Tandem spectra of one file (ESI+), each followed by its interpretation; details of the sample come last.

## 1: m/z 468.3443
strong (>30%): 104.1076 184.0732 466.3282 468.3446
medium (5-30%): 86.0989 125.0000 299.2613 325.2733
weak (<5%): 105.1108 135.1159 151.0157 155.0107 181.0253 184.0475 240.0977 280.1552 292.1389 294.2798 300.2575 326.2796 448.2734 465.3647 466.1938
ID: Composition C23H51NO6P+; not identified further. Likely class: Glycerophospholipids. Confidence 1.00. RT = 7.3 min.
Peaks:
468.3446: C23H51NO6P+ precursor
325.2733: C20H37O3+ loss of C3H14NO3P
299.2613: C21H33N+•
184.0732: C5H15NO4P+
155.0107: C3H8O5P+
125.0000: C2H6O4P+
104.1076: C5H14NO+

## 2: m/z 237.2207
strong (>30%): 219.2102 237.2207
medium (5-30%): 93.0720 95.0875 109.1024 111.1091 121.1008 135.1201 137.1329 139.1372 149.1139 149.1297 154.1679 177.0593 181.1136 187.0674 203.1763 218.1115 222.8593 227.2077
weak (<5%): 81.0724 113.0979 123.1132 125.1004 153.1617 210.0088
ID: Composition C16H29O+; not identified further. RT = 7.4 min

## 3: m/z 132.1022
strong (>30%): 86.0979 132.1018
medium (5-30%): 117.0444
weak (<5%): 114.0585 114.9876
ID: Ion formula probably C6H14NO2+. RT = 7.6 min

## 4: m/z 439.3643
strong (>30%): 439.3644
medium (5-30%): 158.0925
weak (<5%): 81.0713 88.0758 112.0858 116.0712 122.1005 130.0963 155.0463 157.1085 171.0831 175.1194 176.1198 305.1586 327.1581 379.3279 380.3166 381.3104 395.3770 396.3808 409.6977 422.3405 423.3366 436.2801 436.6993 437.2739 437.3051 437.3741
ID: Tentatively the lipid FA 18:1 amide of arginine (C24H46N4O3, [M+H]+). Confidence 0.59. RT = 7.4 min.
Peaks:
439.3644: C24H47N4O3+ precursor
422.3405: C24H44N3O3+ loss of NH3
395.3770: C23H47N4O+ loss of CO2
381.3104: C22H41N2O3+ loss of C2H6N2
380.3166: C23H42NO3+ loss of CH5N3
175.1194: C6H15N4O2+
158.0925: C6H12N3O2+
157.1085: C6H13N4O+
155.0463: C6H7N2O3+
116.0712: C5H10NO2+
88.0758: C4H10NO+

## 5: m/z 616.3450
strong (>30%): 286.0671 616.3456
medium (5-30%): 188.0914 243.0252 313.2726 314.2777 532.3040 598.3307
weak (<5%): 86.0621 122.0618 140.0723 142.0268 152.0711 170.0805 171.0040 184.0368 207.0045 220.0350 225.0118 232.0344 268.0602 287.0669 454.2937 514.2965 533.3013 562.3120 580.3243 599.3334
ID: Likely formula C27H54NO12P ([M+H]+, ion C27H55NO12P+). RT = 7.3 min

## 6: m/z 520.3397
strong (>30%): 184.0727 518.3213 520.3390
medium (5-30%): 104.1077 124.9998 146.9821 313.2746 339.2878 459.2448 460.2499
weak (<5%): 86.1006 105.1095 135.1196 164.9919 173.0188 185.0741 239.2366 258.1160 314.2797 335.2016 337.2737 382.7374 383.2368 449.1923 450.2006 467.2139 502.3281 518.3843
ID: Tentatively the lipid LPC 18:2 (C26H50NO7P, [M+H]+). This scan alone may not settle the call. Confidence 0.69. RT = 7.4 min.
Peaks:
520.3390: C26H51NO7P+ precursor
313.2746: C19H37O3+
184.0727: C5H15NO4P+
124.9998: C2H6O4P+
104.1077: C5H14NO+

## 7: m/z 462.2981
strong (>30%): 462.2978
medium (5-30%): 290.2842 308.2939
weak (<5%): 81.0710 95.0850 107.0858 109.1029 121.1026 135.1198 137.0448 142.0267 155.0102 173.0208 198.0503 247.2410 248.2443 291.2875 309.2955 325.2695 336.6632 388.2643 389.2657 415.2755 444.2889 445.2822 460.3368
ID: Tentatively the lipid LPE O-18:3 (C23H44NO6P, [M+H]+). This scan alone may not settle the call. Confidence 0.51. RT = 7.4 min.
Peaks:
462.2978: C23H45NO6P+ precursor
444.2889: C23H43NO5P+ loss of H2O
308.2939: C20H38NO+ loss of C3H7O5P
290.2842: C20H36N+ loss of C3H9O6P
173.0208: C3H10O6P+
155.0102: C3H8O5P+
142.0267: C2H9NO4P+
107.0858: C8H11+
95.0850: C7H11+
81.0710: C6H9+

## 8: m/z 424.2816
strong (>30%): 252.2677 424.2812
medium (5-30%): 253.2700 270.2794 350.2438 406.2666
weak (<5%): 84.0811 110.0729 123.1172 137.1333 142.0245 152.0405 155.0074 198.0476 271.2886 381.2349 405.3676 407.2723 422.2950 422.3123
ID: Ion formula probably C20H43NO6P+. This scan alone may not settle the call. RT = 7.3 min

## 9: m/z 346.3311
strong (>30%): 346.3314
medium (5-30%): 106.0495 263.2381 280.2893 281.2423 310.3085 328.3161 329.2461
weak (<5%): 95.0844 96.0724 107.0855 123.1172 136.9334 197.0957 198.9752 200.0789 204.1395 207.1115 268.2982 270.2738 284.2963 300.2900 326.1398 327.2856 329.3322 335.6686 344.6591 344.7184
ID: Ion formula probably C20H44NO3+. RT = 7.6 min

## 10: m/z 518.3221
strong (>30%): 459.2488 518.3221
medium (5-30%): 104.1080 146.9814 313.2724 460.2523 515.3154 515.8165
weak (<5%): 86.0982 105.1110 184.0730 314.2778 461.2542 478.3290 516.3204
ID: Tentatively the lipid LPC 16:0 (C24H50NO7P, [M+Na]+). Confidence 0.68. RT = 7.5 min.
Peaks:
518.3221: C24H50NNaO7P+ precursor
459.2488: C21H41NaO7P+ loss of C3H9N
146.9814: C2H5NaO4P+
104.1080: C5H14NO+

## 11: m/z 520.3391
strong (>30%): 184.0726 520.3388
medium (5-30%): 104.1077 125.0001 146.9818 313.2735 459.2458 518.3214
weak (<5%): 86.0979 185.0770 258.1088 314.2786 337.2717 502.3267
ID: Tentatively the lipid LPC 18:2 (C26H50NO7P, [M+H]+). This scan alone may not settle the call. Confidence 0.69. RT = 7.3 min.
Peaks:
520.3388: C26H51NO7P+ precursor
313.2735: C19H37O3+
184.0726: C9H12O4+•
125.0001: C2H6O4P+
104.1077: C5H14NO+

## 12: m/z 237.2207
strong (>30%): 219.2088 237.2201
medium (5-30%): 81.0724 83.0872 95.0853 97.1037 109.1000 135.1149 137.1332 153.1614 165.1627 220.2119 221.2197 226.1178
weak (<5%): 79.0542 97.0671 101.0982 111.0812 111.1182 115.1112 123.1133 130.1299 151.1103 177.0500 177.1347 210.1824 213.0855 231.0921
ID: Low-mass fragments fit 137.1332 C10H17+, 111.0812 C7H11O+, 95.0853 C7H11+, 79.0542 C6H7+. RT = 7.4 min

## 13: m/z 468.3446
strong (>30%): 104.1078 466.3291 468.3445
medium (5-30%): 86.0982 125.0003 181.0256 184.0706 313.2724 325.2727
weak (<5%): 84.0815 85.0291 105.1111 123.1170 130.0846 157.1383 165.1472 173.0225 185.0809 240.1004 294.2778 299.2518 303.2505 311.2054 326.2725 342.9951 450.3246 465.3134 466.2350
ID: Composition C23H51NO6P+; not identified further. RT = 7.4 min

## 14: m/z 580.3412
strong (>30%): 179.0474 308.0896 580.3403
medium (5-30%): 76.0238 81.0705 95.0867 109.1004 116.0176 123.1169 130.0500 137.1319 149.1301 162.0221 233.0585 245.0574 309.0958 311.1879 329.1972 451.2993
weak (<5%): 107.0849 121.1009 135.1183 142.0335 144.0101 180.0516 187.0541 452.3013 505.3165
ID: [M+H]+ of C30H49N3O6S; a weak lead is CC(C)=CCCC(C)=CCCC(C)=CCCC(C)=CCSCC(NC(=O)CCC(N)C(=O)O)C(=O)NCC(=O)O or something close to it. Likely class: Carboxylic acids and derivatives. Confidence 0.64. RT = 7.3 min.
Peaks:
580.3403: C30H50N3O6S+ precursor
451.2993: C25H43N2O3S+ loss of C5H7NO3
329.1972: C17H29O6+
308.0896: C13H14N3O6+
245.0574: C12H9N2O4+
162.0221: C5H8NO3S+
137.1319: C10H17+
130.0500: C5H8NO3+
123.1169: C9H15+
121.1009: C9H13+
116.0176: C4H6NOS+
109.1004: C8H13+
107.0849: C8H11+
95.0867: C7H11+
81.0705: C6H9+
Structure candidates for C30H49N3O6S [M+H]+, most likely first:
0.64 CC(C)=CCCC(C)=CCCC(C)=CCCC(C)=CCSCC(NC(=O)CCC(N)C(=O)O)C(=O)NCC(=O)O
0.09 CC(C)=CCCC(C)=CCCC(C)=CCCC(C)=CCNC(CCC(=O)NC(CS)C(=O)NCC(=O)O)C(=O)O
0.27 something else

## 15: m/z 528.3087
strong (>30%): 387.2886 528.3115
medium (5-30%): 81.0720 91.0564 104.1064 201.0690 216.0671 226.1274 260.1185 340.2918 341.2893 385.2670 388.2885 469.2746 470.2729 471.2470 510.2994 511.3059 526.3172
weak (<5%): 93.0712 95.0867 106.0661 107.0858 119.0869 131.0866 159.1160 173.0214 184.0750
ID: Ion formula probably C27H47NO7P+. Likely class: Glycerophospholipids. Confidence 0.80. RT = 7.4 min.
Peaks:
528.3115: C27H47NO7P+ precursor
511.3059: C27H46NO6P+•
510.2994: C27H45NO6P+ loss of H2O
469.2746: C25H42O6P+ loss of C2H5NO
387.2886: C25H39O3+ loss of C2H8NO4P
216.0671: C12H10NO3+
173.0214: C3H10O6P+
131.0866: C10H11+
107.0858: C8H11+
106.0661: C7H8N+
104.1064: C5H14NO+

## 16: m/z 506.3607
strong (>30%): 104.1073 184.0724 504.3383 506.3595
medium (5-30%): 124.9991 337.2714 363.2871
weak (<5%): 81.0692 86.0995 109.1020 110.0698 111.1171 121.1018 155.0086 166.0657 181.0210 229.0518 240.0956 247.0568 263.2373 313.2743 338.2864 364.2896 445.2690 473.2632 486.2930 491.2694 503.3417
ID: Composition C26H53NO6P+; not identified further. This scan alone may not settle the call. RT = 7.4 min

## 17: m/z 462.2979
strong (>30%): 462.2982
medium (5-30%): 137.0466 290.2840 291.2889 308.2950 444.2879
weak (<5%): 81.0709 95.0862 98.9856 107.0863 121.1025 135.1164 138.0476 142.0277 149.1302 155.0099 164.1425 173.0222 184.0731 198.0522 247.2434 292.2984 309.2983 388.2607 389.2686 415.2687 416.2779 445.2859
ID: Likely the lipid LPE O-18:3 (C23H44NO6P, [M+H]+). Confidence 0.84. RT = 7.4 min.
Peaks:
462.2982: C23H45NO6P+ precursor
444.2879: C23H43NO5P+ loss of H2O
388.2607: C20H39NO4P+ loss of C3H6O2
308.2950: C20H38NO+ loss of C3H7O5P
290.2840: C20H36N+ loss of C3H9O6P
247.2434: C18H31+
198.0522: C5H13NO5P+
184.0731: C5H15NO4P+
173.0222: C3H10O6P+
155.0099: C3H8O5P+
137.0466: C7H7NO2+•
135.1164: C10H15+
95.0862: C7H11+
81.0709: C6H9+

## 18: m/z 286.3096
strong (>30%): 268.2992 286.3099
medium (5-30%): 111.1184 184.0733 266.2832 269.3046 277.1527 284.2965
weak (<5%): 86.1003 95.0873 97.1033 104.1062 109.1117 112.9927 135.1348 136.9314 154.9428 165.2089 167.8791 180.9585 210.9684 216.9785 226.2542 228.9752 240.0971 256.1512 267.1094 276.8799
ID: Tentatively the lipid SPB 18:0;O (C18H39NO, [M+H]+). This scan alone may not settle the call. Confidence 0.56. RT = 7.6 min.
Peaks:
286.3099: C18H40NO+ precursor
268.2992: C18H38N+ loss of H2O

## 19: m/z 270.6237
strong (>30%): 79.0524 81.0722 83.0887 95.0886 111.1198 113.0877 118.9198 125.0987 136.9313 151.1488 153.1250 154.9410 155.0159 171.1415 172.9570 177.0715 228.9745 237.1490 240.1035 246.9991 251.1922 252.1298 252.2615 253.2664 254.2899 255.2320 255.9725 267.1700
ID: Likely inorganic or metal-containing ion. This scan alone may not settle the call. Confidence 0.78. RT = 7.3 min

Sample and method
Organism: Mus musculus
MS platform: maXis
This injection: extract: ethanol-water (9:1); method: reverse phase C18, ESI positive, maXis Impact HD; antibiotics: none; treatment: high-fat diet; strain: FVB; health: NASH driven HCC, TGFbrko; time: 5 months; material: feces
Project: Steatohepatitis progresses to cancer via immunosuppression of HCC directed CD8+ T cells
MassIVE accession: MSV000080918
